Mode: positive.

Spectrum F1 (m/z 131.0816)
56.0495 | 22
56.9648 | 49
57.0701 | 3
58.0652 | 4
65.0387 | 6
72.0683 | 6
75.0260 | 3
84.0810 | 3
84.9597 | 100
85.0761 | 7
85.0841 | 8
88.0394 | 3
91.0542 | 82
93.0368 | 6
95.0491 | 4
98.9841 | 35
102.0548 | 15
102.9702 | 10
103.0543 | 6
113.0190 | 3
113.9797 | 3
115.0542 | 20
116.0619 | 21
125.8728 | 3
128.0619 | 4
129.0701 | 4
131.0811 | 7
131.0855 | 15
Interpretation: Likely formula C5H10N2O2 ([M+H]+, ion C5H11N2O2+). Much of the strong signal is not assigned to this ion. The spectrum may be mixed. Observed at 14.9 min. Collision energy 35.

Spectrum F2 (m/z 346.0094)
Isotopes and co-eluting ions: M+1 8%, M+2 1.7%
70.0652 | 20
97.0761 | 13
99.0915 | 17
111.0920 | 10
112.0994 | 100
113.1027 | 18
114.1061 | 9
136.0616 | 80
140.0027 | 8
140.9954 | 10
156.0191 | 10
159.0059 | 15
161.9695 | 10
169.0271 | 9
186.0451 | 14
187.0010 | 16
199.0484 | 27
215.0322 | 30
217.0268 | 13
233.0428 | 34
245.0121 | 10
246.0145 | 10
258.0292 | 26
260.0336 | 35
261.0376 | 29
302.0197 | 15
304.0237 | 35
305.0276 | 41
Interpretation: Likely iron adduct ion: FeC11H13N3O5Na+. (p = 0.67). Observed at 14.8 min. Collision energy 35.

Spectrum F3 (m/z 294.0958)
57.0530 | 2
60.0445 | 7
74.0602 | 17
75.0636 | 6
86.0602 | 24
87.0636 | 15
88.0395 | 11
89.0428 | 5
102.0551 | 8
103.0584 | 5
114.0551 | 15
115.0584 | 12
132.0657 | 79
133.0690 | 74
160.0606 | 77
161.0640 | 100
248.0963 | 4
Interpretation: Low-mass fragments fit 160.0606 C6H10NO4+, 132.0657 C5H10NO3+, 114.0551 C5H8NO2+, 102.0551 C4H8NO2+, 88.0395 C3H6NO2+, 86.0602 C4H8NO+, 74.0602 C3H8NO+, 60.0445 C2H6NO+. The spectrum may be mixed. Observed at 14.8 min. Collision energy 35.

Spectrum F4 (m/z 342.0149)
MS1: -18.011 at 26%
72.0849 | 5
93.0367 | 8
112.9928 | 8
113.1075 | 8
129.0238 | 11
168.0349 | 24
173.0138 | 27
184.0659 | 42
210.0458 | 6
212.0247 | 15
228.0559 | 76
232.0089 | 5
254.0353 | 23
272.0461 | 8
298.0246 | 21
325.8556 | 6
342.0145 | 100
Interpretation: Losses from the precursor: CO2 to 298.0246. Low-mass fragments fit 113.1075 C6H13N2+. Observed at 14.9 min. Collision energy 35.

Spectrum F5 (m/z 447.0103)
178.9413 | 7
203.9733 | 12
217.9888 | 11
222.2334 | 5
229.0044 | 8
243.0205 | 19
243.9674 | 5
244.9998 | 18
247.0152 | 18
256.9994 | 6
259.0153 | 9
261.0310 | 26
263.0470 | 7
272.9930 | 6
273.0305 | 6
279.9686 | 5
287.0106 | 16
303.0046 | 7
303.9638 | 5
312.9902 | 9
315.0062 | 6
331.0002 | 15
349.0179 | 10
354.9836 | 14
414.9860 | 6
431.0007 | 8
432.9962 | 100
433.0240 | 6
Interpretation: Candidate ion formulas, none certain: C13H13N4O10P2+ (score 0.25, explains 96%). Observed at 14.8 min. Collision energy 35.

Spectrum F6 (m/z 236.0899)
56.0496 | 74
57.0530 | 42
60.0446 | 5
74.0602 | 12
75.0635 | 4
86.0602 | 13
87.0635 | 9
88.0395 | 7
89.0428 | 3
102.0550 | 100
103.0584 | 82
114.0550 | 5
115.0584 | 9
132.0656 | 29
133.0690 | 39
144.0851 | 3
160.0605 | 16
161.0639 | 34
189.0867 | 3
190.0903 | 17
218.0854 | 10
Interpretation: Low-mass fragments fit 160.0605 C6H10NO4+, 132.0656 C5H10NO3+, 102.0550 C4H8NO2+, 88.0395 C3H6NO2+, 86.0602 C4H8NO+, 74.0602 C3H8NO+, 56.0496 C3H6N+. The spectrum may be mixed. Observed at 14.8 min. Collision energy 35.

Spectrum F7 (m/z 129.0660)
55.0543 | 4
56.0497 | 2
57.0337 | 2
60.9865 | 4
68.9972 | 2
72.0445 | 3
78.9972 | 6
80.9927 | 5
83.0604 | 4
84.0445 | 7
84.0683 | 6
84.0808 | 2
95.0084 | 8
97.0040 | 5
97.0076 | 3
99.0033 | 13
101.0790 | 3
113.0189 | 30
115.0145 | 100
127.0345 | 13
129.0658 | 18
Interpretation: Ion formula probably C5H9N2O2+. Another ion of the same compound would help confirm this. Much of the strong signal is not assigned to this ion. The spectrum may be mixed. Observed at 14.8 min. Collision energy 35.

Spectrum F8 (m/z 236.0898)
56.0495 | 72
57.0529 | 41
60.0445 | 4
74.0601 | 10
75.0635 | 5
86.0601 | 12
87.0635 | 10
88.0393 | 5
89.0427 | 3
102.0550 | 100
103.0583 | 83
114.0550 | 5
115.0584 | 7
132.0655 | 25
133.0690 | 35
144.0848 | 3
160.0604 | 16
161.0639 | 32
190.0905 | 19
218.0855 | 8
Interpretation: Low-mass fragments fit 160.0604 C6H10NO4+, 132.0655 C5H10NO3+, 114.0550 C5H8NO2+, 102.0550 C4H8NO2+, 88.0393 C3H6NO2+, 86.0601 C4H8NO+, 74.0601 C3H8NO+, 56.0495 C3H6N+. The spectrum may be mixed. Observed at 14.8 min. Collision energy 35.

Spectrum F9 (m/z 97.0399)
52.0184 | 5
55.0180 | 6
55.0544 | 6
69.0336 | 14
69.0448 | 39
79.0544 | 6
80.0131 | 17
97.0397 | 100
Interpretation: Ion formula probably C4H5N2O+. Possibly formed in the source. (p = 0.78) The spectrum may be mixed. Observed at 14.8 min. Collision energy 35.
Peaks: 52.0184 C3H2N+ (loss of CH3NO) | 55.0180 C3H3O+ (loss of CH2N2) | 69.0448 C3H5N2+ (loss of CO) | 80.0131 C4H2NO+ (loss of NH3) | 97.0397 C4H5N2O+ precursor

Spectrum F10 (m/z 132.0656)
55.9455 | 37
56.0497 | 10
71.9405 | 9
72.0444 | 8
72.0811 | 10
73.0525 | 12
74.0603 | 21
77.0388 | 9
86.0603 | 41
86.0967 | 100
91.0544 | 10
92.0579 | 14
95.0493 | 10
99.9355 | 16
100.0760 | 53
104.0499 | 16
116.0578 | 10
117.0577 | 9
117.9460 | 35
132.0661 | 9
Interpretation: Ion formula C5H10NO3+; adduct and structure open. Another ion of the same compound would help confirm this. Much of the strong signal is not assigned to this ion. The spectrum may be mixed. Observed at 14.8 min. Collision energy 35.

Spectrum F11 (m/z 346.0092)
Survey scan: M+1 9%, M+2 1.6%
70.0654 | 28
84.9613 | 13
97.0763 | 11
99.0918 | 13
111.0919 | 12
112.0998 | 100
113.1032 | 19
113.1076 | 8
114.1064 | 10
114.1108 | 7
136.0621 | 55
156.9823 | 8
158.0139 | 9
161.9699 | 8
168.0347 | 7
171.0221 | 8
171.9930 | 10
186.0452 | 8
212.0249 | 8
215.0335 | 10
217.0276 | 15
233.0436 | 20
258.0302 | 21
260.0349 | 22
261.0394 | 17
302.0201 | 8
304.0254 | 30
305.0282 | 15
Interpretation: Likely iron adduct ion: FeC11H13N3O5Na+. (p = 0.67). Observed at 14.9 min. Collision energy 35.

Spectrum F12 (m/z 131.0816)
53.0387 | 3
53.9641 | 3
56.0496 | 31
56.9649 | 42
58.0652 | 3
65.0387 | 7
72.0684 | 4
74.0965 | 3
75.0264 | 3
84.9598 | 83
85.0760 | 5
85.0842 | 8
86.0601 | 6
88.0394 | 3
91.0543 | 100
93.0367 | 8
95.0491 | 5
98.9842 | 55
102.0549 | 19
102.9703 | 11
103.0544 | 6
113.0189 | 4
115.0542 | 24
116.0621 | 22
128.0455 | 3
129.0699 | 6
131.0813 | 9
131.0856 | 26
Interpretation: Likely formula C5H10N2O2 ([M+H]+, ion C5H11N2O2+). Much of the strong signal is not assigned to this ion. The spectrum may be mixed. Observed at 14.8 min. Collision energy 35.

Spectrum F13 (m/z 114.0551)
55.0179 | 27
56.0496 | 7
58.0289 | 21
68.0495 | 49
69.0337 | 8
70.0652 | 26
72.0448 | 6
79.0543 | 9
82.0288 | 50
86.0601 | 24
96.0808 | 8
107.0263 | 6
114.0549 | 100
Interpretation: Likely formula C5H7NO2 ([M+H]+, ion C5H8NO2+). (p = 0.71) The spectrum may be mixed. Observed at 14.8 min. Collision energy 35.
Peaks: 55.0179 C3H3O+ (loss of C2H5NO) | 56.0496 C3H6N+ (loss of C2H2O2) | 58.0289 C2H4NO+ (loss of C3H4O) | 68.0495 C4H6N+ (loss of CH2O2) | 69.0337 C4H5O+ (loss of CH3NO) | 70.0652 C4H8N+ (loss of CO2) | 72.0448 C3H6NO+ (loss of C2H2O) | 82.0288 C4H4NO+ (loss of CH4O) | 86.0601 C4H8NO+ (loss of CO) | 114.0549 C5H8NO2+ precursor

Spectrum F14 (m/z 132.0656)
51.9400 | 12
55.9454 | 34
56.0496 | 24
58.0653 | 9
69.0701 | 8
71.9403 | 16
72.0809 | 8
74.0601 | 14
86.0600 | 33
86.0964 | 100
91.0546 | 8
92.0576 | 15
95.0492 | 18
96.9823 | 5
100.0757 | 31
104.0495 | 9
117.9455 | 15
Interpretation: Likely formula C5H9NO3 ([M+H]+, ion C5H10NO3+). Much of the strong signal is not assigned to this ion. The spectrum may be mixed. Observed at 14.8 min. Collision energy 35.

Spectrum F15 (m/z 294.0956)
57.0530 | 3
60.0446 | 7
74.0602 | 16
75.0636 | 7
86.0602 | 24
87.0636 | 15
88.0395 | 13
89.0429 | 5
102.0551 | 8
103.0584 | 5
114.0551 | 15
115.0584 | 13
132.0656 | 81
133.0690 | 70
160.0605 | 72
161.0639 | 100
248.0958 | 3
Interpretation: Low-mass fragments fit 160.0605 C6H10NO4+, 132.0656 C5H10NO3+, 114.0551 C5H8NO2+, 102.0551 C4H8NO2+, 88.0395 C3H6NO2+, 86.0602 C4H8NO+, 74.0602 C3H8NO+, 60.0446 C2H6NO+. The spectrum may be mixed. Observed at 14.8 min. Collision energy 35.

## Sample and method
MS platform: Thermo Orbitrap ID-X tribrid
Run type: pooled QC
This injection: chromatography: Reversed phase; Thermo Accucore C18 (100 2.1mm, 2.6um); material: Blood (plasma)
Data set: Metabolomics of COVID patients
Accession: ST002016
